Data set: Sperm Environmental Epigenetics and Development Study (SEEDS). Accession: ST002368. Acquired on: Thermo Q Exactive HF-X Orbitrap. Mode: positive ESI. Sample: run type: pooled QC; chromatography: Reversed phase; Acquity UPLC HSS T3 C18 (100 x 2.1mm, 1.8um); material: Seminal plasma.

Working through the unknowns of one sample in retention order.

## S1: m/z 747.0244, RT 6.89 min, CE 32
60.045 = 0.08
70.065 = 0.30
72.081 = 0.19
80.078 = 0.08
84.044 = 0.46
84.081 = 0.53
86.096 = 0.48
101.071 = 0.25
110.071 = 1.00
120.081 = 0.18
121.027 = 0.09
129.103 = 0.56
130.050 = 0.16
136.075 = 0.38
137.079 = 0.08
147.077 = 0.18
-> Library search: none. No formula scored well. By mass alone: 147.077 C5H11N2O3+, 130.050 C5H8NO3+, 129.103 C6H13N2O+, 120.081 C8H10N+, 110.071 C5H8N3+, 101.071 C4H9N2O+, 86.096 C5H12N+, 84.081 C5H10N+, 84.044 C4H6NO+, 72.081 C4H10N+, 70.065 C4H8N+.

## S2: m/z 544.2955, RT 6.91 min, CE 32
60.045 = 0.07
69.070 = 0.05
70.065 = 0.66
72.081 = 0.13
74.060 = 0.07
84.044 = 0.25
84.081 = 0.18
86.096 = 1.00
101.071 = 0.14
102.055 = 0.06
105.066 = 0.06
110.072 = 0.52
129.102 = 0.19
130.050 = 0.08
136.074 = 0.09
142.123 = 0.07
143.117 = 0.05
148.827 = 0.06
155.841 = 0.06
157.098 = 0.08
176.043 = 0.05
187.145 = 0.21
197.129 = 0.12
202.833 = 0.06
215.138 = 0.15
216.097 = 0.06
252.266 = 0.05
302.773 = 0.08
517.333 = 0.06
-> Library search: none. No formula scored well. By mass alone: 157.098 C7H13N2O2+, 142.123 C8H16NO+, 130.050 C5H8NO3+, 129.102 C6H13N2O+, 110.072 C5H8N3+, 105.066 C3H9N2O2+, 102.055 C4H8NO2+, 101.071 C4H9N2O+, 86.096 C5H12N+, 84.081 C5H10N+, 84.044 C4H6NO+, 74.060 C3H8NO+, 72.081 C4H10N+, 70.065 C4H8N+, 69.070 C5H9+, 60.045 C2H6NO+. The spectrum may be mixed.

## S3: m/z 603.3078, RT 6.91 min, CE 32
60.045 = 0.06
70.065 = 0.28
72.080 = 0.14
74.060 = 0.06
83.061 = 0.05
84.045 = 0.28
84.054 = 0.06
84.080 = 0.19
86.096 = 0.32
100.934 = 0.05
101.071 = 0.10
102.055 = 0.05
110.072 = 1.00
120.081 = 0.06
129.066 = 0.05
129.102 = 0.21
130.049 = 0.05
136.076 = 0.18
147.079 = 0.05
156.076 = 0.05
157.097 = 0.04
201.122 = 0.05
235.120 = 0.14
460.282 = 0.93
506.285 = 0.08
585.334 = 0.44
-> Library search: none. No formula scored well. By mass alone: 156.076 C6H10N3O2+, 136.076 C8H10NO+, 120.081 C8H10N+, 110.072 C5H8N3+, 102.055 C4H8NO2+, 101.071 C4H9N2O+, 86.096 C5H12N+, 84.080 C5H10N+, 84.045 C4H6NO+, 74.060 C3H8NO+, 72.080 C4H10N+, 70.065 C4H8N+, 60.045 C2H6NO+. The spectrum may be mixed.

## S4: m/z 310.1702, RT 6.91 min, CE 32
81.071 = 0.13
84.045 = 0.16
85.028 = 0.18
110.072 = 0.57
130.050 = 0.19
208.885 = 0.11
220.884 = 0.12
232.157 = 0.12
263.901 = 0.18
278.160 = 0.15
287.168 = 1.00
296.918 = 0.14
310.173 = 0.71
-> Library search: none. No formula scored well. By mass alone: 85.028 C4H5O2+, 84.045 C4H6NO+, 81.071 C6H9+.

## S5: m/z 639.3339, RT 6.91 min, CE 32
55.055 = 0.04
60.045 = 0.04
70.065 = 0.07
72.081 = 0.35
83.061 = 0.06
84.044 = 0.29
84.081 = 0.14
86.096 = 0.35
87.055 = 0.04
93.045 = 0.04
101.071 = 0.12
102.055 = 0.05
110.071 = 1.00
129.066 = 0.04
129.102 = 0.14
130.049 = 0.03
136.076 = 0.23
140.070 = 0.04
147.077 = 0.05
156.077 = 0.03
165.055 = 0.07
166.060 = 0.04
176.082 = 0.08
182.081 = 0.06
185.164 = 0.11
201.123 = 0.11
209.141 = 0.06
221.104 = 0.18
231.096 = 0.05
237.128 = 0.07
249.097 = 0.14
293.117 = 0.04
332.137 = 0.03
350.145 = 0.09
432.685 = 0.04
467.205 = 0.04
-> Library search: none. No formula scored well. By mass alone: 136.076 C8H10NO+, 129.102 C6H13N2O+, 110.071 C5H8N3+, 102.055 C4H8NO2+, 101.071 C4H9N2O+, 86.096 C5H12N+, 84.081 C5H10N+, 84.044 C4H6NO+, 83.061 C4H7N2+, 72.081 C4H10N+, 70.065 C4H8N+. The spectrum may be mixed.

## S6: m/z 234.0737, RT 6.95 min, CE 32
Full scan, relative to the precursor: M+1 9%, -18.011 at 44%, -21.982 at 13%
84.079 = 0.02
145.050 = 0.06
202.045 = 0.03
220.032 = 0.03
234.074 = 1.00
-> Ion formula probably C10H13NNaO4+.

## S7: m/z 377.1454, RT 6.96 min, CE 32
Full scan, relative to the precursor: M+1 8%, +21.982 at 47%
69.034 = 0.06 C4H5O+
172.086 = 0.12 C10H10N3+
228.843 = 0.06
243.088 = 1.00 C12H11N4O2+ (piece *n1c2nc(=O)[nH]c(=O)c-2nc2cc(C)c(C)cc21)
254.313 = 0.08
359.130 = 0.09
-> Likely Riboflavin, Cc1cc2nc3c(=O)[nH]c(=O)nc-3n(CC(O)C(O)C(O)CO)c2cc1C (C17H20N4O6, [M+H]+). Likely class: Pteridines and derivatives.
Possible structures for C17H20N4O6 [M+H]+ (probability): 89% Riboflavin, Cc1cc2nc3c(=O)[nH]c(=O)nc-3n(CC(O)C(O)C(O)CO)c2cc1C; 11% not listed

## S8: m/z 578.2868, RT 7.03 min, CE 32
56.050 = 0.06 C3H6N+
60.044 = 0.07 C2H6NO+
70.065 = 0.18 C4H8N+
72.081 = 0.40 C4H10N+
74.060 = 0.17 C3H8NO+
83.060 = 0.09 C4H7N2+
84.045 = 0.47 C4H6NO+
84.081 = 0.43 C5H10N+
86.097 = 0.89 C5H12N+
87.055 = 0.10 C3H7N2O+
88.039 = 0.07 C3H6NO2+
101.071 = 0.16 C4H9N2O+
102.055 = 0.11 C4H8NO2+
110.072 = 0.97 C5H8N3+
116.070 = 0.09 C5H10NO2+
119.081 = 0.08 C4H11N2O2+
120.081 = 1.00 C8H10N+
121.084 = 0.07
129.067 = 0.06
129.103 = 0.48 C6H13N2O+
133.061 = 0.06 C4H9N2O3+
136.076 = 0.58 C8H10NO+
162.092 = 0.08 C10H12NO+
176.041 = 0.07
181.062 = 0.06 C8H9N2O3+
185.164 = 0.09 C10H21N2O+
201.124 = 0.07 C9H17N2O3+
207.115 = 0.13
209.097 = 0.07 C15H13O+
209.141 = 0.06
237.126 = 0.06
245.079 = 0.08
268.102 = 0.53 C9H18NO8+
547.724 = 0.06
569.742 = 0.24
570.229 = 0.08
-> Ion formula probably C24H44N5O9S+. This spectrum alone may not be enough to confirm it. The spectrum may be mixed.

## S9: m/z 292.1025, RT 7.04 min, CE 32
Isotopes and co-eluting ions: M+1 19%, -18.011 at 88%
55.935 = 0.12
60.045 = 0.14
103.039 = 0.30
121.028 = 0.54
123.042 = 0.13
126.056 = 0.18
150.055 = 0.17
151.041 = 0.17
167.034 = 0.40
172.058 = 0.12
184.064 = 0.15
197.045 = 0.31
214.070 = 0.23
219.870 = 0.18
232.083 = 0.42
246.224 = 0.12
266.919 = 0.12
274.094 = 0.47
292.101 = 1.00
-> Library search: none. No formula scored well. By mass alone: 103.039 C4H7O3+, 60.045 C2H6NO+.

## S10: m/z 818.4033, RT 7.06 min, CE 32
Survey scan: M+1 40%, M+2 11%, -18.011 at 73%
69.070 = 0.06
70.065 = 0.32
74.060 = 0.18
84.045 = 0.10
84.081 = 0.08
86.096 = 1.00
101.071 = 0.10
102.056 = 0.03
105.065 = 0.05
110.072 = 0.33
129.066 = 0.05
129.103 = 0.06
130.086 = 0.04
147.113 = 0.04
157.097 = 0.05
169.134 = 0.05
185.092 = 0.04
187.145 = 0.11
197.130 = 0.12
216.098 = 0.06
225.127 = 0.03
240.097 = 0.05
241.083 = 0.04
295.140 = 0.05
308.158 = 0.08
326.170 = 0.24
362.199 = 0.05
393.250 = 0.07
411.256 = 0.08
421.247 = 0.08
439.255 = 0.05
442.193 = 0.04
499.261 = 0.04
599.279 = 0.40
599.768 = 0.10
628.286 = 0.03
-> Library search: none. No formula scored well. By mass alone: 157.097 C7H13N2O2+, 129.103 C6H13N2O+, 129.066 C5H9N2O2+, 110.072 C5H8N3+, 101.071 C4H9N2O+, 86.096 C5H12N+, 84.081 C5H10N+, 84.045 C4H6NO+, 74.060 C3H8NO+, 70.065 C4H8N+, 69.070 C5H9+.

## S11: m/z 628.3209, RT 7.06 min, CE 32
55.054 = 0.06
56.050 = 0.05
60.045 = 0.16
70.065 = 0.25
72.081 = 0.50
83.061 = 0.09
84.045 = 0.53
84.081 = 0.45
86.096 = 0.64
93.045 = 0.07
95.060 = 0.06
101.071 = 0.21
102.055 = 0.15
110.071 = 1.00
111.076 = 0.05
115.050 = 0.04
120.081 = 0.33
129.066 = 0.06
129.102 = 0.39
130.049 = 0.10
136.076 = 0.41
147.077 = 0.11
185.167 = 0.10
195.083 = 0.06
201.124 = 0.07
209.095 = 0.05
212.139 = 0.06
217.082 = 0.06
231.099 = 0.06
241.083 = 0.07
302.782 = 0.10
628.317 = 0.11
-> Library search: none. No formula scored well. By mass alone: 147.077 C5H11N2O3+, 136.076 C8H10NO+, 129.102 C6H13N2O+, 129.066 C5H9N2O2+, 120.081 C8H10N+, 110.071 C5H8N3+, 102.055 C4H8NO2+, 101.071 C4H9N2O+, 93.045 C5H5N2+, 86.096 C5H12N+, 84.081 C5H10N+, 84.045 C4H6NO+, 83.061 C4H7N2+, 72.081 C4H10N+, 70.065 C4H8N+, 60.045 C2H6NO+, 55.054 C4H7+. The spectrum may be mixed.

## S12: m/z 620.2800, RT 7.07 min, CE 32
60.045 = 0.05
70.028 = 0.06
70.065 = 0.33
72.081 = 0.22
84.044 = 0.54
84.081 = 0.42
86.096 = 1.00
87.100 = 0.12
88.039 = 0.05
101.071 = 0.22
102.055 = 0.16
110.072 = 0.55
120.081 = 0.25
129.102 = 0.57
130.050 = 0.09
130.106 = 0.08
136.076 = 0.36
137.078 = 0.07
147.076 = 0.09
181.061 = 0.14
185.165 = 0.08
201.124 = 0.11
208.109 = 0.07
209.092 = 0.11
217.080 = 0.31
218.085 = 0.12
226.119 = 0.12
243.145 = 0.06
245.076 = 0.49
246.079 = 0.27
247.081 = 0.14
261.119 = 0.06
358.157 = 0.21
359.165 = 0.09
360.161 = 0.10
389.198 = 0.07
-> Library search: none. Ranked ion formulas (unconfirmed): C22H46N5O13S+, score 0.15. By mass alone: 136.076 C8H10NO+, 130.050 C5H8NO3+, 129.102 C6H13N2O+, 120.081 C8H10N+, 110.072 C5H8N3+, 102.055 C4H8NO2+, 101.071 C4H9N2O+, 88.039 C3H6NO2+, 86.096 C5H12N+, 84.081 C5H10N+, 84.044 C4H6NO+, 72.081 C4H10N+, 70.065 C4H8N+, 70.028 C3H4NO+. The spectrum may be mixed.

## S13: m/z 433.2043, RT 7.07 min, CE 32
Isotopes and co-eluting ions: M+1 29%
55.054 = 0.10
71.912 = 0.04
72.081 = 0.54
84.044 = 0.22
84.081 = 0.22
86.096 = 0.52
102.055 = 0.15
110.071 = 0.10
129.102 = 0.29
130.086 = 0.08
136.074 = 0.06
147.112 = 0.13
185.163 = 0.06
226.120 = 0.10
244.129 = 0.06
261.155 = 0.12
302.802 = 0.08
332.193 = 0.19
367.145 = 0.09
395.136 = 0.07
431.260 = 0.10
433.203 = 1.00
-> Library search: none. Ranked ion formulas (unconfirmed): C16H29N6O8+, score 0.20. By mass alone: 130.086 C6H12NO2+, 129.102 C6H13N2O+, 110.071 C5H8N3+, 102.055 C4H8NO2+, 86.096 C5H12N+, 84.081 C5H10N+, 84.044 C4H6NO+, 72.081 C4H10N+, 55.054 C4H7+.

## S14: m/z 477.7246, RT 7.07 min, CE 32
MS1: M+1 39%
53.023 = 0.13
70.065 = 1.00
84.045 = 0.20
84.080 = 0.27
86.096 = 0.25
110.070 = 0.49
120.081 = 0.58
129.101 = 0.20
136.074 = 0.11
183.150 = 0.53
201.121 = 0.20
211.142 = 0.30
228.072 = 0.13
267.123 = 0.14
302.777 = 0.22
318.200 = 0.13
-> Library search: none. No formula scored well. By mass alone: 120.081 C8H10N+, 86.096 C5H12N+, 84.045 C4H6NO+, 70.065 C4H8N+.

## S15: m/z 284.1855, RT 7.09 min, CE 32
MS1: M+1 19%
60.080 = 0.10 C3H10N+
67.051 = 0.03
71.032 = 0.04
71.040 = 0.04
81.069 = 0.05 C6H9+
84.958 = 0.04
85.028 = 1.00 C4H5O2+ (loss of C11H21NO2)
95.084 = 0.11
110.070 = 0.09
123.079 = 0.05
225.109 = 0.13
-> The ion is C15H26NO4+. A better scan would help confirm this.

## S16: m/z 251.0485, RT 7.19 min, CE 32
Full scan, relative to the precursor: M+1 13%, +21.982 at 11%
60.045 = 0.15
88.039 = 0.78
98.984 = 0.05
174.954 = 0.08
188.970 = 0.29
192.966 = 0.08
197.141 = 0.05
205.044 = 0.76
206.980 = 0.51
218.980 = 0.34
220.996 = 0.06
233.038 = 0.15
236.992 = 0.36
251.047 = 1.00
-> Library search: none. No formula scored well. Precursor loses H2O to 233.038, CH2O2 to 205.044. By mass alone: 60.045 C2H6NO+.
